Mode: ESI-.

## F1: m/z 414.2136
59.0138 | 100 [C2H3O2-]; 65.9663 | 46; 71.0138 | 96 [C3H3O2-]; 85.0298 | 40 [C4H5O2-]; 89.0247 | 99 [C3H5O3-]; 142.1086 | 39
165.9916 | 42
-> Tentative composition C20H32NO8-. (p = 0.83). Collision energy 27.5.

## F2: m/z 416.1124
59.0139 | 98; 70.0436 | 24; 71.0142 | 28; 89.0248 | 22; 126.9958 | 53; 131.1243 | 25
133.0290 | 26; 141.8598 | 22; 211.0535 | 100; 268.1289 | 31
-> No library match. No confident formula. Low-mass fragments fit 89.0248 C3H5O3-, 71.0142 C3H3O2-, 59.0139 C2H3O2-. Commonly read as 89.0248 (lactate), though other structures fit. Collision energy 27.5.

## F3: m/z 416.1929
59.0138 | 100 [C2H3O2-]; 71.0139 | 40 [C3H3O2-]; 73.0292 | 27 [C3H5O2-]; 81.9955 | 28; 101.0246 | 41 [C4H5O3-]; 173.1458 | 30
-> Tentative composition C19H30NO9-. (p = 0.68). Collision energy 27.5.

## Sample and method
Study organism: Lygodium japonicum
Instrument: Q Exactive
Title: Reference metabolome of Lygodium japonicum, several tissues, redundant spectra removed
